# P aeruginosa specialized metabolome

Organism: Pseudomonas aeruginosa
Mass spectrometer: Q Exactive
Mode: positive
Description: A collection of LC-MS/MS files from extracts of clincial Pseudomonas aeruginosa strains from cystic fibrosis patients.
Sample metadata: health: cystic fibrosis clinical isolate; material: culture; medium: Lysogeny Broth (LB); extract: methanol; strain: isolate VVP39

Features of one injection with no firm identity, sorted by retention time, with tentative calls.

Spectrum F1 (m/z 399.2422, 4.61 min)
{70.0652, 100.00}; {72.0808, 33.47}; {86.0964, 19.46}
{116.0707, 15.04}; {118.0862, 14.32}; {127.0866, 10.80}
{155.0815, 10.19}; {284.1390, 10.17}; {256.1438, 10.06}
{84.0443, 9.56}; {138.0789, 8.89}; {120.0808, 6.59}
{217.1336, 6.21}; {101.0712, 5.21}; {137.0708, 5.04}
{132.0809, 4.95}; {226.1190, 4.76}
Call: Small ions: 155.0815 C7H11N2O2+, 137.0708 C7H9N2O+, 127.0866 C6H11N2O+, 120.0808 C8H10N+, 118.0862 C5H12NO2+, 116.0707 C5H10NO2+, 101.0712 C4H9N2O+, 86.0964 C5H12N+, 84.0443 C4H6NO+, 72.0808 C4H10N+, 70.0652 C4H8N+. Commonly read as 86.0964 (leucine or isoleucine immonium), 70.0652 (proline immonium), though other structures fit. Tentative formulas, best first: C19H35N4O3S+, score 0.10. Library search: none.

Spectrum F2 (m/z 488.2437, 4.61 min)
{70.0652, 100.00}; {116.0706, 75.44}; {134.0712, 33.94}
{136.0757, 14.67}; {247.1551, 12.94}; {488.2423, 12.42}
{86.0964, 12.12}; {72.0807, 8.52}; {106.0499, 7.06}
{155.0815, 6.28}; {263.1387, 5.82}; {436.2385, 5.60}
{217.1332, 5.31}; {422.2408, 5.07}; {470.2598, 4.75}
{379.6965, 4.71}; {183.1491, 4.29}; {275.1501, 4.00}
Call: Small ions: 155.0815 C7H11N2O2+, 136.0757 C8H10NO+, 134.0712 C7H8N3+, 116.0706 C5H10NO2+, 106.0499 C3H8NO3+, 86.0964 C5H12N+, 72.0807 C4H10N+, 70.0652 C4H8N+. Commonly read as 70.0652 (proline immonium), though other structures fit. Formula: undetermined. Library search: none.

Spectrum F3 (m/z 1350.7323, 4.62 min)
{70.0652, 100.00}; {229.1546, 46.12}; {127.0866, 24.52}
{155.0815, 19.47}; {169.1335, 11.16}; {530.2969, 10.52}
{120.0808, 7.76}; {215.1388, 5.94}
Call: Small ions: 169.1335 C9H17N2O+, 155.0815 C7H11N2O2+, 127.0866 C6H11N2O+, 120.0808 C8H10N+, 70.0652 C4H8N+. Commonly read as 70.0652 (proline immonium), though other structures fit. Formula: undetermined. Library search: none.

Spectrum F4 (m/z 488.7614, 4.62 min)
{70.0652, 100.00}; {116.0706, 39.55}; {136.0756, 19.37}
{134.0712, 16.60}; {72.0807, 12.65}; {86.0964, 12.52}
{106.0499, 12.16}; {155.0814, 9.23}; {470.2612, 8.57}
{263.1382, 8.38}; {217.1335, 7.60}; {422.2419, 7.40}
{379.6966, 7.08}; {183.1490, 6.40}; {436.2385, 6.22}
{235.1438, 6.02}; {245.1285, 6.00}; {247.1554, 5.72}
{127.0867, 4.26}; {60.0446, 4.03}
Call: Small ions: 155.0814 C7H11N2O2+, 136.0756 C8H10NO+, 134.0712 C7H8N3+, 116.0706 C5H10NO2+, 106.0499 C3H8NO3+, 86.0964 C5H12N+, 72.0807 C4H10N+, 70.0652 C4H8N+. Commonly read as 136.0756 (tyrosine immonium), 70.0652 (proline immonium), though other structures fit. Formula: undetermined. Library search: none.

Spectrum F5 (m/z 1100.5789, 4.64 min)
{70.0652, 100.00} [C4H8N+]; {155.0814, 29.39} [C7H11N2O2+]; {1100.5781, 27.61} [C55H78N11O13+ (precursor)]
{183.1491, 26.86} [C10H19N2O+]; {337.2230, 19.31}; {136.0757, 13.62} [C8H10NO+]
{230.1133, 13.11} [C9H16N3O4+]; {217.1330, 10.64} [C13H17N2O+]; {127.0866, 9.91} [C6H11N2O+]
{252.1338, 9.09} [C12H18N3O3+]; {245.1277, 6.46} [C14H17N2O2+]; {72.0809, 5.65} [C4H10N+]
{235.1436, 5.37} [C13H19N2O2+]; {365.2190, 5.34}; {120.0809, 5.20} [C8H10N+]
{240.1709, 4.77} [C12H22N3O2+]
Call: Tentatively CCC(C)C(NC(=O)C1CCCN1C(=O)CNC(=O)C1CCCN1C(=O)C(Cc1ccccc1)NC(=O)C1CCCN1C(=O)C(Cc1ccc(O)cc1)NC(=O)C(N)C(C)C)C(=O)N1CCCC1C(=O)NC(CC(N)=O)C(=O)O or a related isomer (C55H77N11O13, [M+H]+). Class: Carboxylic acids and derivatives. Estimated probability 0.56.
Structure candidates for C55H77N11O13 [M+H]+, most likely first: 0.56 CCC(C)C(NC(=O)C1CCCN1C(=O)CNC(=O)C1CCCN1C(=O)C(Cc1ccccc1)NC(=O)C1CCCN1C(=O)C(Cc1ccc(O)cc1)NC(=O)C(N)C(C)C)C(=O)N1CCCC1C(=O)NC(CC(N)=O)C(=O)O; 0.44 something else

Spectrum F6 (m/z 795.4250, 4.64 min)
{86.0964, 100.00} [C5H12N+]; {70.0652, 87.65} [C4H8N+]; {566.3182, 76.95}
{230.1134, 52.98} [C9H16N3O4+]; {102.0549, 40.14} [C4H8NO2+]; {795.4232, 33.64} [C36H59N8O12+ (precursor)]
{197.1284, 27.39} [C10H17N2O2+]; {84.0443, 19.48} [C4H6NO+]; {225.1235, 11.38} [C11H17N2O3+]
{354.1656, 10.74} [C16H24N3O6+]; {213.0868, 8.23} [C9H13N2O4+]; {133.0607, 7.71} [C4H9N2O3+]
{69.0699, 6.96} [C5H9+]; {72.0807, 6.58} [C4H10N+]
Call: Ion C36H59N8O12+, likely [M+H]+ of C36H58N8O12; structure open. Estimated probability 0.87.

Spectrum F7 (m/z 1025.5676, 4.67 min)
{70.0652, 100.00} [C4H8N+]; {1025.5665, 63.38} [C50H77N10O13+ (precursor)]; {120.0808, 51.81} [C8H10N+]
{217.1335, 27.54} [C13H17N2O+]; {98.0601, 16.66} [C5H8NO+]; {245.1309, 15.83}
{126.0551, 15.31} [C6H8NO2+]; {342.1807, 13.28} [C19H24N3O3+]; {72.0808, 9.41} [C4H10N+]
{195.1129, 9.32} [C10H15N2O2+]; {455.2654, 8.52}; {86.0964, 8.01} [C5H12N+]
{427.2699, 6.87}; {167.1176, 6.75} [C9H15N2O+]; {472.2903, 4.72}
{84.0443, 4.59} [C4H6NO+]; {358.2116, 4.43} [C20H28N3O3+]; {233.1648, 4.08} [C14H21N2O+]
Call: Ion C50H77N10O13+, likely [M+H]+ of C50H76N10O13; structure open. Estimated probability 0.75.

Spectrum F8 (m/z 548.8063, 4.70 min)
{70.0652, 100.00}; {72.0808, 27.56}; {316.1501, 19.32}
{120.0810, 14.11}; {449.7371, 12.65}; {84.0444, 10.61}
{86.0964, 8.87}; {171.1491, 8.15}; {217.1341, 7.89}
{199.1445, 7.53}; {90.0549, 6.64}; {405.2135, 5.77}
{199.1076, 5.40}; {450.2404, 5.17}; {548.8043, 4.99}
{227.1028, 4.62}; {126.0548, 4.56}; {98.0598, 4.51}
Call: Small ions: 171.1491 C9H19N2O+, 120.0810 C8H10N+, 90.0549 C3H8NO2+, 86.0964 C5H12N+, 84.0444 C4H6NO+, 72.0808 C4H10N+, 70.0652 C4H8N+. Commonly read as 70.0652 (proline immonium), though other structures fit. Formula: undetermined. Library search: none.

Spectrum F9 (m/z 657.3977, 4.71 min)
{70.0652, 100.00} [C4H8N+]; {657.3962, 68.90} [C34H53N6O7+ (precursor)]; {263.1388, 46.85} [C14H19N2O3+]
{360.1912, 39.14} [C19H26N3O4+]; {72.0808, 29.61} [C4H10N+]; {171.1492, 11.72} [C9H19N2O+]
{199.1442, 9.45} [C10H19N2O2+]; {98.0601, 6.51} [C5H8NO+]; {126.0550, 6.34} [C6H8NO2+]
Call: Tentatively CC(C)C(N)C(=O)NC(C(=O)NC(C(=O)N1CCCC1C(=O)N1CCCC1C(=O)NC(Cc1ccccc1)C(=O)O)C(C)C)C(C)C or a related isomer (C34H52N6O7, [M+H]+). Class: Polypeptides. Estimated probability 0.68.
Structure candidates for C34H52N6O7 [M+H]+, most likely first: 0.68 CC(C)C(N)C(=O)NC(C(=O)NC(C(=O)N1CCCC1C(=O)N1CCCC1C(=O)NC(Cc1ccccc1)C(=O)O)C(C)C)C(C)C; 0.32 something else

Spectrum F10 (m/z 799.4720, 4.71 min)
{799.4706, 100.00} [C40H63N8O9+ (precursor)]; {70.0652, 86.96} [C4H8N+]; {244.1290, 53.27} [C10H18N3O4+]
{120.0808, 42.43} [C8H10N+]; {147.0764, 26.68} [C5H11N2O3+]; {219.1492, 18.49} [C13H19N2O+]
{72.0808, 16.27} [C4H10N+]; {169.1335, 14.31} [C9H17N2O+]; {86.0964, 13.54} [C5H12N+]
{247.1440, 11.41} [C14H19N2O2+]; {130.0499, 10.14} [C5H8NO3+]; {440.2500, 7.02} [C20H34N5O6+]
{197.1284, 5.38} [C10H17N2O2+]; {211.1442, 5.25} [C11H19N2O2+]; {227.1025, 4.90} [C10H15N2O4+]
{183.1493, 3.94} [C10H19N2O+]; {217.1334, 3.87} [C13H17N2O+]; {344.1971, 3.62} [C19H26N3O3+]
Call: Ion C40H63N8O9+, likely [M+H]+ of C40H62N8O9; structure open. Estimated probability 0.70.

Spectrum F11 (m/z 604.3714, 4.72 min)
{70.0652, 100.00} [C4H8N+]; {229.1546, 74.95} [C11H21N2O3+]; {136.0758, 40.16} [C8H10NO+]
{604.3737, 37.77} [C31H50N5O7+ (precursor)]; {86.0964, 28.05} [C5H12N+]; {249.1595, 17.90} [C14H21N2O2+]
{72.0808, 14.81} [C4H10N+]
Call: Tentatively CCC(C)C(NC(=O)C(N)Cc1ccc(O)cc1)C(=O)NC(C(=O)N1CCCC1C(=O)NC(CC(C)C)C(=O)O)C(C)C or a related isomer (C31H49N5O7, [M+H]+). Class: Polypeptides. Estimated probability 0.52.
Structure candidates for C31H49N5O7 [M+H]+, most likely first: 0.10 CCC(C)C(NC(=O)C(N)Cc1ccc(O)cc1)C(=O)NC(C(=O)N1CCCC1C(=O)NC(CC(C)C)C(=O)O)C(C)C; 0.90 something else

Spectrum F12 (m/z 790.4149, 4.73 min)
{70.0652, 100.00} [C4H8N+]; {790.4124, 84.52} [C41H56N7O9+ (precursor)]; {229.1545, 31.03} [C11H21N2O3+]
{136.0757, 21.19} [C8H10NO+]; {120.0808, 17.13} [C8H10N+]; {155.0814, 17.00} [C7H11N2O2+]
{127.0866, 12.46} [C6H11N2O+]; {286.1758, 9.38} [C13H24N3O4+]; {233.1281, 8.12} [C13H17N2O2+]
{217.1332, 5.00} [C13H17N2O+]; {261.1231, 4.55} [C14H17N2O3+]
Call: Tentatively CCC(C)C(NC(=O)C1CCCN1C(=O)CNC(=O)C1CCCN1C(=O)C(Cc1ccccc1)NC(=O)C1CCCN1C(=O)C(N)Cc1ccc(O)cc1)C(=O)O or a related isomer (C41H55N7O9, [M+H]+). Estimated probability 0.70.
Structure candidates for C41H55N7O9 [M+H]+, most likely first: 0.70 CCC(C)C(NC(=O)C1CCCN1C(=O)CNC(=O)C1CCCN1C(=O)C(Cc1ccccc1)NC(=O)C1CCCN1C(=O)C(N)Cc1ccc(O)cc1)C(=O)O; 0.03 CC(C)CC(NC(=O)C1CCCN1C(=O)CNC(=O)C1CCCN1C(=O)C(Cc1ccccc1)NC(=O)C1CCCN1C(=O)C(N)Cc1ccc(O)cc1)C(=O)O (in silico); 0.27 something else

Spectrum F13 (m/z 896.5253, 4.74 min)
{896.5239, 100.00} [C45H70N9O10+ (precursor)]; {70.0652, 90.53} [C4H8N+]; {120.0809, 55.37} [C8H10N+]
{217.1336, 28.34} [C13H17N2O+]; {98.0601, 17.93} [C5H8NO+]; {245.1285, 17.35} [C14H17N2O2+]
{126.0551, 16.49} [C6H8NO2+]; {86.0964, 13.37} [C5H12N+]; {342.1810, 13.34} [C19H24N3O3+]
{72.0808, 11.69} [C4H10N+]; {195.1130, 9.36} [C10H15N2O2+]; {455.2641, 8.47}
{427.2698, 7.40}; {167.1178, 6.85} [C9H15N2O+]; {358.2113, 6.28}
{226.1185, 5.81} [C10H16N3O3+]; {227.1021, 5.31} [C10H15N2O4+]; {116.0707, 4.75} [C5H10NO2+]
{171.1498, 4.47} [C9H19N2O+]; {84.0444, 4.43} [C4H6NO+]; {233.1642, 4.34} [C14H21N2O+]
{101.0710, 4.32} [C4H9N2O+]; {698.3849, 4.21}; {472.2917, 4.12}
{583.3207, 3.63}
Call: Ion C45H70N9O10+, likely [M+H]+ of C45H69N9O10; structure open. Class: Carboxylic acids and derivatives. Estimated probability 0.76.

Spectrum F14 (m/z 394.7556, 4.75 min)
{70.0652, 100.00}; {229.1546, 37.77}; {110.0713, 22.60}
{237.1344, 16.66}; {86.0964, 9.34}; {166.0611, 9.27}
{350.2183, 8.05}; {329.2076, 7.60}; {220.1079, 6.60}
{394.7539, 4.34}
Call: Small ions: 110.0713 C5H8N3+, 86.0964 C5H12N+, 70.0652 C4H8N+. Commonly read as 110.0713 (histidine immonium), 70.0652 (proline immonium), though other structures fit. Formula: undetermined. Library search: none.

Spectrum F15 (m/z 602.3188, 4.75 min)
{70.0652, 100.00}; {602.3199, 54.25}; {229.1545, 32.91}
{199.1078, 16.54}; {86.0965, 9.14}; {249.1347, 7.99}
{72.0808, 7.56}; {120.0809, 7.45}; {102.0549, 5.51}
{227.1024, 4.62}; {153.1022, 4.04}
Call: Small ions: 120.0809 C8H10N+, 102.0549 C4H8NO2+, 86.0965 C5H12N+, 72.0808 C4H10N+, 70.0652 C4H8N+. Commonly read as 70.0652 (proline immonium), though other structures fit. Formula: undetermined. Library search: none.
